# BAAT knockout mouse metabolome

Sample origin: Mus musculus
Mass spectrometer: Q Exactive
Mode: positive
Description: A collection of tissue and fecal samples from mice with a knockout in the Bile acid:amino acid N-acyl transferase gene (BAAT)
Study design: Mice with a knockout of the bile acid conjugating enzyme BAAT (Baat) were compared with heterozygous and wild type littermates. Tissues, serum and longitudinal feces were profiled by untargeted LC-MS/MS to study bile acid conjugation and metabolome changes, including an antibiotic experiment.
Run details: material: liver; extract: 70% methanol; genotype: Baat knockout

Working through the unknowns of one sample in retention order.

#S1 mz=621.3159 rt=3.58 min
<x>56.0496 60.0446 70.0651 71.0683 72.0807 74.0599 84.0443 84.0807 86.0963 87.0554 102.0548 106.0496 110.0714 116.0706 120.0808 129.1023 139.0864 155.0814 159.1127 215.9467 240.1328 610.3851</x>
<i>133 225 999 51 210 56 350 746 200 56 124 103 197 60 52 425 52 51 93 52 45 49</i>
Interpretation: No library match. Formula: undetermined. Low-mass fragments fit 159.1127 C7H15N2O2+, 155.0814 C7H11N2O2+, 139.0864 C7H11N2O+, 116.0706 C5H10NO2+, 106.0496 C3H8NO3+, 102.0548 C4H8NO2+, 87.0554 C3H7N2O+, 86.0963 C5H12N+, 84.0807 C5H10N+, 84.0443 C4H6NO+, 74.0599 C3H8NO+, 72.0807 C4H10N+, 70.0651 C4H8N+, 60.0446 C2H6NO+, 56.0496 C3H6N+.

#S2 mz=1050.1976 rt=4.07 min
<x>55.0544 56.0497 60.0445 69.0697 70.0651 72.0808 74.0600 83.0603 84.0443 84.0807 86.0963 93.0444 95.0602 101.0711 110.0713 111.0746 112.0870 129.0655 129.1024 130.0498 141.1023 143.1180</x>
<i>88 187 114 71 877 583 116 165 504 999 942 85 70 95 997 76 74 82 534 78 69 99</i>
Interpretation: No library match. Formula: undetermined. Low-mass fragments fit 143.1180 C7H15N2O+, 141.1023 C7H13N2O+, 130.0498 C5H8NO3+, 129.0655 C5H9N2O2+, 112.0870 C5H10N3+, 110.0713 C5H8N3+, 101.0711 C4H9N2O+, 95.0602 C5H7N2+, 93.0444 C5H5N2+, 86.0963 C5H12N+, 84.0807 C5H10N+, 84.0443 C4H6NO+, 83.0603 C4H7N2+, 74.0600 C3H8NO+, 72.0808 C4H10N+, 70.0651 C4H8N+, 69.0697 C5H9+, 60.0445 C2H6NO+, 56.0497 C3H6N+, 55.0544 C4H7+.

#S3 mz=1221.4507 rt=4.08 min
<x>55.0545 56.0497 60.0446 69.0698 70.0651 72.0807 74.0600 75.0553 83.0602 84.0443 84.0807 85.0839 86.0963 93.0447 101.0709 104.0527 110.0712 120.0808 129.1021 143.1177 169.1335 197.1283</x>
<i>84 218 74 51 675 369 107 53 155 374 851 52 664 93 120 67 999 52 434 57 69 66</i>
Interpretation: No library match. Formula: undetermined. Low-mass fragments fit 169.1335 C9H17N2O+, 143.1177 C7H15N2O+, 110.0712 C5H8N3+, 101.0709 C4H9N2O+, 93.0447 C5H5N2+, 86.0963 C5H12N+, 84.0807 C5H10N+, 84.0443 C4H6NO+, 83.0602 C4H7N2+, 75.0553 C2H7N2O+, 74.0600 C3H8NO+, 72.0807 C4H10N+, 70.0651 C4H8N+, 69.0698 C5H9+, 60.0446 C2H6NO+, 56.0497 C3H6N+, 55.0545 C4H7+.

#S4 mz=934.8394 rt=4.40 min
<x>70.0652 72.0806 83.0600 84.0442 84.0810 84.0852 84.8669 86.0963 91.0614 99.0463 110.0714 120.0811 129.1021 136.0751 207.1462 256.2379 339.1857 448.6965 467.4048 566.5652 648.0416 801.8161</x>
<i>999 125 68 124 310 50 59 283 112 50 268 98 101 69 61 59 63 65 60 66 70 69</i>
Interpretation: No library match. Formula: undetermined. Low-mass fragments fit 110.0714 C5H8N3+, 86.0963 C5H12N+, 84.0810 C5H10N+, 84.0442 C4H6NO+, 83.0600 C4H7N2+, 72.0806 C4H10N+, 70.0652 C4H8N+.

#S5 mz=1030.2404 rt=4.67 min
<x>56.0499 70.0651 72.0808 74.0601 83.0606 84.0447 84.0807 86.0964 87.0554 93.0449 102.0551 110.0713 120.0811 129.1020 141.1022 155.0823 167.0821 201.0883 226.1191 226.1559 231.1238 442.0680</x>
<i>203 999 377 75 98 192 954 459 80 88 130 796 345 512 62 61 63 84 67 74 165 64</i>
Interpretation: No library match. Formula: undetermined. Low-mass fragments fit 141.1022 C7H13N2O+, 110.0713 C5H8N3+, 102.0551 C4H8NO2+, 93.0449 C5H5N2+, 87.0554 C3H7N2O+, 86.0964 C5H12N+, 84.0807 C5H10N+, 84.0447 C4H6NO+, 83.0606 C4H7N2+, 74.0601 C3H8NO+, 72.0808 C4H10N+, 70.0651 C4H8N+, 56.0499 C3H6N+.

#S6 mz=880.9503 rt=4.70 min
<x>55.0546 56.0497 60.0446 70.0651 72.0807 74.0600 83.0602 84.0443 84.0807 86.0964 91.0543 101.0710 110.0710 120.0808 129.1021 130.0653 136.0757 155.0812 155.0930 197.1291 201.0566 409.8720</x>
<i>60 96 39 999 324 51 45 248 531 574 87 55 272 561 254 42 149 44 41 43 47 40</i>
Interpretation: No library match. Formula: undetermined. Low-mass fragments fit 136.0757 C8H10NO+, 110.0710 C5H8N3+, 101.0710 C4H9N2O+, 91.0543 C7H7+, 86.0964 C5H12N+, 84.0807 C5H10N+, 84.0443 C4H6NO+, 74.0600 C3H8NO+, 72.0807 C4H10N+, 70.0651 C4H8N+, 56.0497 C3H6N+, 55.0546 C4H7+.

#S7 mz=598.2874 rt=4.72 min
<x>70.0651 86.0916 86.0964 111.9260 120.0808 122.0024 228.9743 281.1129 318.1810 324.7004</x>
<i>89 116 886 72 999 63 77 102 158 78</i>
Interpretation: Likely formula C30H39N5O8 ([M+H]+, ion C30H40N5O8+). Class: Polypeptides. This scan alone may not settle the call. (p = 0.88).
Ranked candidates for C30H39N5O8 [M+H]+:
  CC(C)CC(NC(=O)CNC(=O)C(N)Cc1ccccc1)C(=O)NC(Cc1ccccc1)C(=O)NC(CC(=O)O)C(=O)O (in silico), p=0.14
  none of these, p=0.86
Fragment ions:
  70.0651 = C4H8N+
  86.0964 = C5H12N+
  281.1129 = C13H17N2O5+
  318.1810 = C17H24N3O3+

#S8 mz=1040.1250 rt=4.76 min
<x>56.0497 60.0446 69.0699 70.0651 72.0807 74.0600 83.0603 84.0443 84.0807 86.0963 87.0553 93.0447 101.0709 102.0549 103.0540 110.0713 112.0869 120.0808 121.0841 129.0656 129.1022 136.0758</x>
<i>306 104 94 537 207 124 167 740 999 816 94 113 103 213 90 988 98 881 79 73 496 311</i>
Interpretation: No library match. Formula: undetermined. Low-mass fragments fit 136.0758 C8H10NO+, 129.0656 C5H9N2O2+, 112.0869 C5H10N3+, 110.0713 C5H8N3+, 103.0540 C8H7+, 102.0549 C4H8NO2+, 101.0709 C4H9N2O+, 93.0447 C5H5N2+, 87.0553 C3H7N2O+, 86.0963 C5H12N+, 84.0807 C5H10N+, 84.0443 C4H6NO+, 83.0603 C4H7N2+, 74.0600 C3H8NO+, 72.0807 C4H10N+, 70.0651 C4H8N+, 69.0699 C5H9+, 60.0446 C2H6NO+, 56.0497 C3H6N+.
